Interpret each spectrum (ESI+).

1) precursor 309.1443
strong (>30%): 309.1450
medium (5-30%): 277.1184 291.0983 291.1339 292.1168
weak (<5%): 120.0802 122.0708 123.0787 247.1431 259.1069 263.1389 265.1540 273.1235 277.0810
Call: Ion formula C15H21N2O5+; adduct and structure open. Retention time: 148 s.

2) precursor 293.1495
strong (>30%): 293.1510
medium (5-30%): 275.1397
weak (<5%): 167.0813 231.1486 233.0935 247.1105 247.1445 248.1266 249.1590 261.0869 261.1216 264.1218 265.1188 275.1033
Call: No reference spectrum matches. Formula: undetermined. Neutral losses: CH4O to 261.1216, CO2 to 249.1590. Small ions: 167.0813 C8H11N2O2+. Retention time: 149 s.

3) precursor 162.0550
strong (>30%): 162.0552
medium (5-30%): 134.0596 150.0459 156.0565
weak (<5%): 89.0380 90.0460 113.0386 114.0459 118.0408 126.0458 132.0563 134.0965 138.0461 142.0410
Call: Ion formula C9H8NO2+; adduct and structure open. Retention time: 150 s.

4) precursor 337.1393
strong (>30%): 337.1395 [C16H21N2O6+ precursor]
medium (5-30%): 305.1123 [C15H17N2O5+ loss of CH4O] 319.1288
weak (<5%): 247.1442 261.1225 [C14H17N2O3+ loss of C2H4O3] 275.1384 [C15H19N2O3+ loss of CH2O3] 277.1184 287.1005 [C15H15N2O4+ loss of CH6O2] 291.1335 [C15H19N2O4+ loss of CH2O2] 293.1491 [C15H21N2O4+ loss of CO2] 301.1166 [C16H17N2O4+ loss of 2 H2O] 319.0930 319.1656 320.1105 [C16H18NO6+ loss of NH3]
Call: Best ion formula, uncertain: C16H21N2O6+. Confidence 0.81. Retention time: 150 s.

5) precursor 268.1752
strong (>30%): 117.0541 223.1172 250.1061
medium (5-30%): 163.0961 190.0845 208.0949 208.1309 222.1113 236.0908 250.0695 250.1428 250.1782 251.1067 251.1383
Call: Ion formula C11H26NO6+; adduct and structure open. This scan alone may not settle the call. Retention time: 151 s.

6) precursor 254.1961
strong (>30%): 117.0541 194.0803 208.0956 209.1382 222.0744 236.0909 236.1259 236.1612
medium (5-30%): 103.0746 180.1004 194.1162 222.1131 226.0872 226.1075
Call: Best ion formula, uncertain: C11H28NO5+. This scan alone may not settle the call. Retention time: 154 s.

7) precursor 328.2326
strong (>30%): 89.0592 [C4H9O2+] 133.0854 [C6H13O3+] 177.1116 [C8H17O4+] 283.1743 [C12H27O7+ loss of C2H7N]
medium (5-30%): 107.0697 [C4H11O3+] 134.0888 195.1222 [C8H19O5+] 239.1482 [C10H23O6+ loss of C4H11NO] 284.1779
weak (<5%): 151.0961 [C6H15O4+]
Call: [M+NH4]+ of C14H30O7; best candidate, uncertain: CCOCCOCCOCCOCCOCCOCCO. Confidence 0.62. Retention time: 156 s.
Possible structures for C14H30O7 [M+NH4]+ (probability): 0.62 CCOCCOCCOCCOCCOCCOCCO; 0.38 not listed

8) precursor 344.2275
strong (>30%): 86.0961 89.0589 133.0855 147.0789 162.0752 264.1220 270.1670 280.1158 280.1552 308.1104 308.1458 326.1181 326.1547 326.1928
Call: Best ion formula, uncertain: C14H34NO8+. This scan alone may not settle the call. Retention time: 158 s.

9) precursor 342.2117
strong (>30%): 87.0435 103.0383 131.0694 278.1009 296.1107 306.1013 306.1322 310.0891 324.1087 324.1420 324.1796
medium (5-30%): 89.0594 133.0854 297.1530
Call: Best ion formula, uncertain: C14H32NO8+. Retention time: 162 s.

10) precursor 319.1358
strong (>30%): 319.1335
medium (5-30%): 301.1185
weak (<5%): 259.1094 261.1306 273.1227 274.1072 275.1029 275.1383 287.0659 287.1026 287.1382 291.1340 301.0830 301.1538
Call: Reads as calcium adduct ion (CaC12H27N2O3S+). Confidence 0.67. Retention time: 162 s.

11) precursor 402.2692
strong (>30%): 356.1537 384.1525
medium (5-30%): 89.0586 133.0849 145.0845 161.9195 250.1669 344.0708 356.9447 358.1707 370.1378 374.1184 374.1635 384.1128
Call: Best ion formula, uncertain: C17H40NO9+. This scan alone may not settle the call. Retention time: 162 s.

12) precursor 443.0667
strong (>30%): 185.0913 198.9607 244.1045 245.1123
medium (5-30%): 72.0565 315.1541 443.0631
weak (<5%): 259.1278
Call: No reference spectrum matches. Ranked ion formulas (unconfirmed): C18H20ClN2O7S+ 0.08. Retention time: 167 s.

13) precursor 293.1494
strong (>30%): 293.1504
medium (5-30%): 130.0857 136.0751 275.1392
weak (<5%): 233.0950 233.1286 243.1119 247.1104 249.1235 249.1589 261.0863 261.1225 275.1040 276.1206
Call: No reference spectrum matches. Formula: undetermined. Neutral losses: CH4O to 261.1225. Small ions: 136.0751 C8H10NO+, 130.0857 C6H12NO2+. Retention time: 169 s.

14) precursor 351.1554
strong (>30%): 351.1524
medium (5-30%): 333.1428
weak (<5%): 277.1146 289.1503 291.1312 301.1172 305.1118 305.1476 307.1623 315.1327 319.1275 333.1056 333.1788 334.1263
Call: Likely metal adduct ion. Confidence 0.54. Retention time: 169 s.

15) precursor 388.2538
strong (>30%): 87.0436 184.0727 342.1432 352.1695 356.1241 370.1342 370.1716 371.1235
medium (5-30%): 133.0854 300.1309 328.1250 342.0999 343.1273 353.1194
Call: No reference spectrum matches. Formula: undetermined. Small ions: 133.0854 C6H13O3+, 87.0436 C4H7O2+. Retention time: 179 s.

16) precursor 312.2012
strong (>30%): 117.0539 [C5H9O3+] 267.1427 [C11H23O7+ loss of C2H7N]
medium (5-30%): 89.0591 [C4H9O2+] 133.0852 [C6H13O3+] 161.0798 [C7H13O4+] 207.1220 [C9H19O5+] 266.1378 280.1177 294.0953 294.1269
weak (<5%): 118.0570 121.0850 131.0695 294.2058
Call: Ion C13H30NO7+, likely [M+NH4]+ of C13H26O7; structure open. Confidence 0.89. Retention time: 180 s.
Possible structures for C13H26O7 [M+NH4]+ (probability): 0.08 CCOCCOCCOCCOCCOCC(=O)OC; 0.07 CCOC(=O)CCOCCOCCOCCOCCO; 0.85 not listed

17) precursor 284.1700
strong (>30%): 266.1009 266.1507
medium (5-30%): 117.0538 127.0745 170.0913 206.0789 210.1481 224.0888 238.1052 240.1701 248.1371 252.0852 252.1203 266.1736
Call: Ion formula C11H26NO7+; adduct and structure open. This scan alone may not settle the call. Retention time: 183 s.

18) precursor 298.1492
strong (>30%): 117.0540 [C5H9O3+]
medium (5-30%): 103.0384 [C4H7O3+] 103.0748 [C5H11O2+] 161.0804 [C7H13O4+] 223.1169 [C9H19O6+ loss of C2H5NO2] 248.0910 280.1165 280.1888
weak (<5%): 59.0487 235.1164 [C10H19O6+ loss of CH5NO2] 238.1058 266.0649 266.1006 280.1534
Call: [M+NH4]+ of C11H20O8; best candidate, uncertain: COC(=O)COCCOCCOCCOCC(=O)O. Likely class: Carboxylic acids and derivatives. Confidence 0.54. Retention time: 185 s.
Possible structures for C11H20O8 [M+NH4]+ (probability): 0.54 COC(=O)COCCOCCOCCOCC(=O)O; 0.46 not listed

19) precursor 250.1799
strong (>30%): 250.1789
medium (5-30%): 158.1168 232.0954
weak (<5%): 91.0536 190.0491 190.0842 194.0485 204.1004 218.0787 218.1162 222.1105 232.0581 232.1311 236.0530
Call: Ion formula C15H24NO2+; adduct and structure open. This scan alone may not settle the call. Retention time: 185 s.

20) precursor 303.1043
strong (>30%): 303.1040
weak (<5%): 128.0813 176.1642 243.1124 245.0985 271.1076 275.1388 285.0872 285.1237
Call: Best ion formula, uncertain: C11H20NaO8+. This scan alone may not settle the call. Retention time: 186 s.

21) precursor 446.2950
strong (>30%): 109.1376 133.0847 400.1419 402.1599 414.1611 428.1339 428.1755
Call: Ion formula C19H44NO10+; adduct and structure open. This scan alone may not settle the call. Retention time: 186 s.

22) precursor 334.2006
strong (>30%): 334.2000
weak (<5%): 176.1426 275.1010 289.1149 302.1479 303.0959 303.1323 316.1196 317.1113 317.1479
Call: Ion formula C19H28NO4+; adduct and structure open. This scan alone may not settle the call. Retention time: 187 s.

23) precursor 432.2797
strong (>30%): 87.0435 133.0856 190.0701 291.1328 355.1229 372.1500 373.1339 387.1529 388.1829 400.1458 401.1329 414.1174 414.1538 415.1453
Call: Best ion formula, uncertain: C18H42NO10+. This scan alone may not settle the call. Retention time: 190 s.

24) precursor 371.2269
strong (>30%): 89.0591 [C4H9O2+] 133.0853 [C6H13O3+]
medium (5-30%): 107.0697 [C4H11O3+] 177.1115 [C8H17O4+]
weak (<5%): 87.0436 90.0623 134.0887
Call: [M+H]+ of C16H34O9; best candidate, uncertain: Octaethylene glycol, OCCOCCOCCOCCOCCOCCOCCOCCO. Confidence 0.57. Retention time: 193 s.
Possible structures for C16H34O9 [M+H]+ (probability): 0.57 Octaethylene glycol, OCCOCCOCCOCCOCCOCCOCCOCCO; 0.43 not listed

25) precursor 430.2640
strong (>30%): 87.0434 [C4H7O2+] 89.0589 [C4H9O2+] 103.0384 [C4H7O3+] 131.0694 [C6H11O3+] 133.0853 [C6H13O3+] 144.0645 209.0919 242.2782 393.2012 398.1307 412.1476 412.1861
Call: Ion formula C18H40NO10+; adduct and structure open. This scan alone may not settle the call. Confidence 0.98. Retention time: 198 s.

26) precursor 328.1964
strong (>30%): 117.0540 [C5H9O3+]
medium (5-30%): 89.0591 [C4H9O2+] 133.0853 [C6H13O3+] 161.0801 [C7H13O4+] 177.1115 [C8H17O4+] 311.1688 [C13H27O8+ loss of NH3]
Call: [M+NH4]+ of C13H26O8, probably COC(=O)COCCOCCOCCOCCOCCO. Confidence 0.73. Retention time: 202 s.
Possible structures for C13H26O8 [M+NH4]+ (probability): 0.73 COC(=O)COCCOCCOCCOCCOCCO; 0.27 not listed

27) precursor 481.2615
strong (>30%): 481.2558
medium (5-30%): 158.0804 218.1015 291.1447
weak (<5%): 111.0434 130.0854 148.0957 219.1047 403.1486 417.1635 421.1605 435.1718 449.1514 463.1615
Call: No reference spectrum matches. Formula: undetermined. Small ions: 158.0804 C7H12NO3+, 148.0957 C6H14NO3+, 130.0854 C6H12NO2+, 111.0434 C6H7O2+. Retention time: 203 s.

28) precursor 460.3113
strong (>30%): 89.0592 [C4H9O2+] 133.0854 [C6H13O3+]
medium (5-30%): 107.0697 [C4H11O3+] 134.0887 177.1115 [C8H17O4+] 415.2524 [C18H39O10+ loss of C2H7N]
weak (<5%): 87.0436 90.0624 131.0697 221.1377
Call: [M+NH4]+ of C20H42O10; best candidate, uncertain: PEG-10EO, CCOCCOCCOCCOCCOCCOCCOCCOCCOCCO. Confidence 0.55. Retention time: 208 s.
Possible structures for C20H42O10 [M+NH4]+ (probability): 0.55 PEG-10EO, CCOCCOCCOCCOCCOCCOCCOCCOCCOCCO; 0.45 not listed

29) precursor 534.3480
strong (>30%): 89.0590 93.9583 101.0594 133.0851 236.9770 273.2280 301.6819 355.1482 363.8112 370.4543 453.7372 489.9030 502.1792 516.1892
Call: Best ion formula, uncertain: C23H52NO12+. Retention time: 210 s.

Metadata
Source given for the study: environmental samples
Acquired on: LTQ Orbitrap Elite
Material: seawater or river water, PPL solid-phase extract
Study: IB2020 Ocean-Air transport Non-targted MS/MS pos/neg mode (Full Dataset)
